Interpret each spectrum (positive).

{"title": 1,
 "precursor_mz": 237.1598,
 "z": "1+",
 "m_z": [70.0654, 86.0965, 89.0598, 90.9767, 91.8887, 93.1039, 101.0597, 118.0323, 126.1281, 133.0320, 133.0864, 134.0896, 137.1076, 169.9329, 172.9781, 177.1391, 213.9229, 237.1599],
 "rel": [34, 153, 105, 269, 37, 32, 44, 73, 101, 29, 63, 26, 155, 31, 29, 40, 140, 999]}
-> Ion formula probably C13H21N2O2+. This scan alone may not settle the call. It comes off at 1.9 min.

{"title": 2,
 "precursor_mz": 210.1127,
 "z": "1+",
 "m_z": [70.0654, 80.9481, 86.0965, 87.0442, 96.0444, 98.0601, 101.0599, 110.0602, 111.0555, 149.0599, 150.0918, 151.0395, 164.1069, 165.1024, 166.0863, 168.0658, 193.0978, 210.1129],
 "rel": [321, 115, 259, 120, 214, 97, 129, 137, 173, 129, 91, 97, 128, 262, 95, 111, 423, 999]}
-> Ion formula probably C11H16NO3+. Estimated probability 0.84. It comes off at 1.9 min.

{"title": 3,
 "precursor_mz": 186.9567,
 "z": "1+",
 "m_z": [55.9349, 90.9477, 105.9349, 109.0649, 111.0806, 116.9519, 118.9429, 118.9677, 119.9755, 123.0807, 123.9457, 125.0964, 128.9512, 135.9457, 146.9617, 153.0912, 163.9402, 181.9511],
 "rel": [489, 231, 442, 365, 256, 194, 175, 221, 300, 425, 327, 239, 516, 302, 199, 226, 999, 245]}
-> Reads as inorganic or metal-containing ion. Estimated probability 0.80. It comes off at 1.7 min.

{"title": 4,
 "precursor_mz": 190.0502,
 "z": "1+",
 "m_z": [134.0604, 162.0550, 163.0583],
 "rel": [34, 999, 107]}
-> Tentatively Kynurenic acid, O=C(O)c1cc(=O)c2ccccc2[nH]1 (C10H7NO3, [M+H]+). Class: Quinolines and derivatives. Estimated probability 0.55. It comes off at 1.9 min.
Ranked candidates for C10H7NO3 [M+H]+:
Kynurenic acid, O=C(O)c1cc(=O)c2ccccc2[nH]1: 55%
8-hydroxy-2-quinolinecarboxylic acid, O=C(O)c1ccc2cccc(O)c2n1: 5%
other: 40%

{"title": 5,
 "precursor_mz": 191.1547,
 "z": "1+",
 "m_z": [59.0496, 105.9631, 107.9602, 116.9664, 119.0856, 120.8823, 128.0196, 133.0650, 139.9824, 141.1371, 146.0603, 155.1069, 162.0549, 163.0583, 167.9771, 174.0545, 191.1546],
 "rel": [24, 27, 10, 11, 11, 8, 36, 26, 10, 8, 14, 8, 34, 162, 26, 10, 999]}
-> Small ions: 119.0856 C9H11+. It comes off at 1.9 min.

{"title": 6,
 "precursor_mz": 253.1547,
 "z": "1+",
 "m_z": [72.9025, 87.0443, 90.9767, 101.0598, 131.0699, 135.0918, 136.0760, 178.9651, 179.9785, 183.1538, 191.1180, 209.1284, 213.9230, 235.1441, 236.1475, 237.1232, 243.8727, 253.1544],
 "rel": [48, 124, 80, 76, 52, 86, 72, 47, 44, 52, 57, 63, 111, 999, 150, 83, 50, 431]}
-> C13H21N2O3+; most likely C13H20N2O3 as [M+H]+. No structure assigned. Estimated probability 0.85. It comes off at 1.8 min.

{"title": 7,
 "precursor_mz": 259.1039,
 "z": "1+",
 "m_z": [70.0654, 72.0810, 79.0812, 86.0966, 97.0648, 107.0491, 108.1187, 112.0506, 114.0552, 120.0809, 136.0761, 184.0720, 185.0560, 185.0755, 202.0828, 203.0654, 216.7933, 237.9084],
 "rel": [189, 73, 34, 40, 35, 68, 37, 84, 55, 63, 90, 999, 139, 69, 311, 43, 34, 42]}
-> Ranked ion formulas (unconfirmed): C9H15N4O5+, score 0.53. If right, neutral C9H14N4O5, [M+H]+. Losses from the precursor: C2H5NO2 to 184.0720. Small ions: 136.0761 C8H10NO+, 112.0506 C4H6N3O+, 70.0654 C4H8N+. Commonly read as 70.0654 (proline immonium), though other structures fit. It comes off at 1.6 min.

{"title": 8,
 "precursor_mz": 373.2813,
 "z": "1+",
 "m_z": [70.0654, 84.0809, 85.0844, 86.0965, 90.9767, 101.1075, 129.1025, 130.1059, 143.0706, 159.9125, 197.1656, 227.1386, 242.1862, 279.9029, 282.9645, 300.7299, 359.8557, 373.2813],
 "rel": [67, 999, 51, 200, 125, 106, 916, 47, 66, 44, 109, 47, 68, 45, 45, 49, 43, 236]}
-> Tentatively Leu-Lys-Leu, CC(C)CC(N)C(=O)NC(CCCCN)C(=O)NC(CC(C)C)C(=O)O or a related isomer (C18H36N4O4, [M+H]+). Estimated probability 0.52. It comes off at 1.8 min.

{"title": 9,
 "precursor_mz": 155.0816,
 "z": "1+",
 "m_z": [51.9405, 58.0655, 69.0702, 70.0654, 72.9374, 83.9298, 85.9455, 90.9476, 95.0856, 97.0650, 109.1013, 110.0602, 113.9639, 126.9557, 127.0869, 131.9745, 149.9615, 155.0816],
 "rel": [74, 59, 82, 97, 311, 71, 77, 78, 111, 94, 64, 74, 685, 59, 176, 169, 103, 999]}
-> C7H11N2O2+; most likely C7H10N2O2 as [M+H]+. No structure assigned. It comes off at 1.7 min.

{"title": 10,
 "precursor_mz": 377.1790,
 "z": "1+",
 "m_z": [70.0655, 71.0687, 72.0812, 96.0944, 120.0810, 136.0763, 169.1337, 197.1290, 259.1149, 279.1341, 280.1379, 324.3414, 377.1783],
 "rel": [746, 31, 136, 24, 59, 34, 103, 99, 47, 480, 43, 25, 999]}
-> Small ions: 169.1337 C9H17N2O+, 72.0812 C4H10N+, 70.0655 C4H8N+. Commonly read as 70.0655 (proline immonium), though other structures fit. It comes off at 1.9 min.

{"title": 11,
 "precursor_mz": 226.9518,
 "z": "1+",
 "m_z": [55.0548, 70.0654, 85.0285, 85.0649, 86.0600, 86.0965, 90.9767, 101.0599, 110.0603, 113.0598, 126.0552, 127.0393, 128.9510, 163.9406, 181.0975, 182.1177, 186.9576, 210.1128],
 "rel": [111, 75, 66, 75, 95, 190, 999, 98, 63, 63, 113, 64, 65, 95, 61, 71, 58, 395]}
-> Reads as salt cluster ion (C3HO4F3Na3+). This scan alone may not settle the call. Estimated probability 0.95. It comes off at 1.7 min.

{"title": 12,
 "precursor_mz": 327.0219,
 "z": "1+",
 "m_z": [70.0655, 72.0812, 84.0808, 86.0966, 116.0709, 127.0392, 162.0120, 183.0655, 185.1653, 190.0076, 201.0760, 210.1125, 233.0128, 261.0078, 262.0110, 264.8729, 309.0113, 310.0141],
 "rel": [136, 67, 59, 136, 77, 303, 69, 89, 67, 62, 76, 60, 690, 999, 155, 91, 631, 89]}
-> Likely Hirudonucleodisulfide b, CSc1c(C(O)CO)sc2nc3[nH]c(=O)[nH]c(=O)c3nc12 (C11H10N4O4S2, [M+H]+). Estimated probability 0.73. It comes off at 1.9 min.
Ranked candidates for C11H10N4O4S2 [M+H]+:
Hirudonucleodisulfide b, CSc1c(C(O)CO)sc2nc3[nH]c(=O)[nH]c(=O)c3nc12: 73%
other: 27%

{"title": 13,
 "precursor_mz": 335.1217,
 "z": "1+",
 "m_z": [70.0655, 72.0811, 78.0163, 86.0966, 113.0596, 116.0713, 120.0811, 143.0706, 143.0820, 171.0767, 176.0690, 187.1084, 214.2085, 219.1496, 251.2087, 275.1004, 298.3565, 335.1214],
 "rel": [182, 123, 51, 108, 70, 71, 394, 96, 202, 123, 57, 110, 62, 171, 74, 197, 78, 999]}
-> Ion formula probably C14H20N2NaO6+. This scan alone may not settle the call. Estimated probability 0.73. It comes off at 1.9 min.

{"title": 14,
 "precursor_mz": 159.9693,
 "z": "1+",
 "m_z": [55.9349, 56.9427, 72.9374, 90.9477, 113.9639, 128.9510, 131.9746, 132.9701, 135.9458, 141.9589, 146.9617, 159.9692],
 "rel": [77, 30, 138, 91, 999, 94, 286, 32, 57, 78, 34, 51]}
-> Reads as inorganic or metal-containing ion. Estimated probability 0.80. It comes off at 1.8 min.

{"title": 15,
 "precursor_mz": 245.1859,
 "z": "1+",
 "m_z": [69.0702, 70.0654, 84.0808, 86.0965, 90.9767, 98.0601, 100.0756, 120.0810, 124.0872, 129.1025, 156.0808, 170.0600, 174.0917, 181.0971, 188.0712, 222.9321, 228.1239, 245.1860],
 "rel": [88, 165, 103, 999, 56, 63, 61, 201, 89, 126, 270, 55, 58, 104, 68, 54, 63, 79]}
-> C12H25N2O3+; most likely C12H24N2O3 as [M+H]+. No structure assigned. Estimated probability 0.84. It comes off at 1.8 min.

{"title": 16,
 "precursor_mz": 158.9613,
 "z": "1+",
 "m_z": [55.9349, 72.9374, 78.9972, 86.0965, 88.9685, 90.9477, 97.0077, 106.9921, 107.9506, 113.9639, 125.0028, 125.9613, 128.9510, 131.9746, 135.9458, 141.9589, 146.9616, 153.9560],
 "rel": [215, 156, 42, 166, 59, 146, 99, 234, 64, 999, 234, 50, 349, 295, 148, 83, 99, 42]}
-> Reads as inorganic or metal-containing ion. Estimated probability 0.80. It comes off at 2.0 min.

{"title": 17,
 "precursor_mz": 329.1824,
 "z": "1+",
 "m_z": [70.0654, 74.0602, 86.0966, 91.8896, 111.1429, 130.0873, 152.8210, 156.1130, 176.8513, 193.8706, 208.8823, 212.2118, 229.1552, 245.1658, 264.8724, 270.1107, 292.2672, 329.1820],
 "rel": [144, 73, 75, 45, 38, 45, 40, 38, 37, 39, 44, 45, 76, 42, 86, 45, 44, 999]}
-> Ion formula probably C14H25N4O5+. This scan alone may not settle the call. Estimated probability 0.71. It comes off at 1.7 min.

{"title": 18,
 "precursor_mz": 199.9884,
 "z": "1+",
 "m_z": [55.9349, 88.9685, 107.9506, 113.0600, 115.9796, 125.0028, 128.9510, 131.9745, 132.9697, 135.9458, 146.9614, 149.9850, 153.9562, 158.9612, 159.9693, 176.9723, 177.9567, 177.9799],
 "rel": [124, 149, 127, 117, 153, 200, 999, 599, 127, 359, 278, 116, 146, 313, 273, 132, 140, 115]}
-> Reads as inorganic or metal-containing ion. Estimated probability 0.80. It comes off at 1.7 min.

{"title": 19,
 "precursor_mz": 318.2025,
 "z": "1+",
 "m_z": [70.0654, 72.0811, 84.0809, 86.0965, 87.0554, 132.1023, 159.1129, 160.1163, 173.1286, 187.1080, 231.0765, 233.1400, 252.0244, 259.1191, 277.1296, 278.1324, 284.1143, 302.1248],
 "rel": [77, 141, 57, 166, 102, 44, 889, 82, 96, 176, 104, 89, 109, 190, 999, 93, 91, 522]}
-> C14H28N3O5+; most likely C14H27N3O5 as [M+H]+. No structure assigned. Much of the strong signal is not assigned to this ion. It comes off at 2.0 min.

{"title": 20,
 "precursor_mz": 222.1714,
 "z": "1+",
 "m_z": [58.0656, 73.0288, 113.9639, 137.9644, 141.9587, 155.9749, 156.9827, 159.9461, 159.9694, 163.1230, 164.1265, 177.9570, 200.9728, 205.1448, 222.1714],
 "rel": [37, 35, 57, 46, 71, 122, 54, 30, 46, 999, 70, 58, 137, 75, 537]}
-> C11H20N5+; most likely C11H19N5 as [M+H]+. No structure assigned. Estimated probability 0.85. It comes off at 1.7 min.

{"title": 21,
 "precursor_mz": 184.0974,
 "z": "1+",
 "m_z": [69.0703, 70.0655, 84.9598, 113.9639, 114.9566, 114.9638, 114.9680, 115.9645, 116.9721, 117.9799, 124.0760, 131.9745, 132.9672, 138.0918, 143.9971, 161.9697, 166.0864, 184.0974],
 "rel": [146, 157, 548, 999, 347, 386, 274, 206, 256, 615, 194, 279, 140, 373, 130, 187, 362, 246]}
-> Ion formula probably C9H14NO3+. Much of the strong signal is not assigned to this ion. It comes off at 1.7 min.

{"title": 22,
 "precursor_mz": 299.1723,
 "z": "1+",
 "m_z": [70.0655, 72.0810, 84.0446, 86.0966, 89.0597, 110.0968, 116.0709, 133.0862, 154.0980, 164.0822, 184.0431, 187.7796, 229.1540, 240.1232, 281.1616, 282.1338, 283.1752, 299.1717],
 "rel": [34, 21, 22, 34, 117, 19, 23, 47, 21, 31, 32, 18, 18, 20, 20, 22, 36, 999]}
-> Losses from the precursor: H2O to 281.1616. Small ions: 133.0862 C6H13O3+, 89.0597 C4H9O2+, 86.0966 C5H12N+. Commonly read as 133.0862 (polyethylene glycol unit), 89.0597 (polyethylene glycol unit), 86.0966 (leucine or isoleucine immonium), though other structures fit. It comes off at 1.9 min.

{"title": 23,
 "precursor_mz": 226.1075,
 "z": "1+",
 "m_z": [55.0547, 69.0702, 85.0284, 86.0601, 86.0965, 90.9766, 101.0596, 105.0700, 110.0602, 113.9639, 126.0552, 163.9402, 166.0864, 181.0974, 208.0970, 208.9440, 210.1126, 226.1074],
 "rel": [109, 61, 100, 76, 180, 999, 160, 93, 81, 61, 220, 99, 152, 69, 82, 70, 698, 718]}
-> Ion formula probably C11H16NO4+. It comes off at 1.7 min.

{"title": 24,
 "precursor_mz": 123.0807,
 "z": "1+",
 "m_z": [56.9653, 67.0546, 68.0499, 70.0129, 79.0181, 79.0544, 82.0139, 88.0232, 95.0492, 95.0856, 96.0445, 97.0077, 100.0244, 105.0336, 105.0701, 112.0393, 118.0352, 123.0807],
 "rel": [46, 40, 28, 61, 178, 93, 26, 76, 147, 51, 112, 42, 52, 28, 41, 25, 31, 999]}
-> C8H11O+; most likely C8H10O as [M+H]+. No structure assigned. It comes off at 1.9 min.

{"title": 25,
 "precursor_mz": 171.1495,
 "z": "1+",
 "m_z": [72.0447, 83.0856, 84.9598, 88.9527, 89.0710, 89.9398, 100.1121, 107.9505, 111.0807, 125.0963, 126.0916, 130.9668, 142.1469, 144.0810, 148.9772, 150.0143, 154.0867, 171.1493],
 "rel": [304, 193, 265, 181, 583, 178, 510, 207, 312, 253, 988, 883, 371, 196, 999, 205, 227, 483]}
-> Ion formula C9H19N2O+; adduct and structure open. This scan alone may not settle the call. It comes off at 1.8 min.
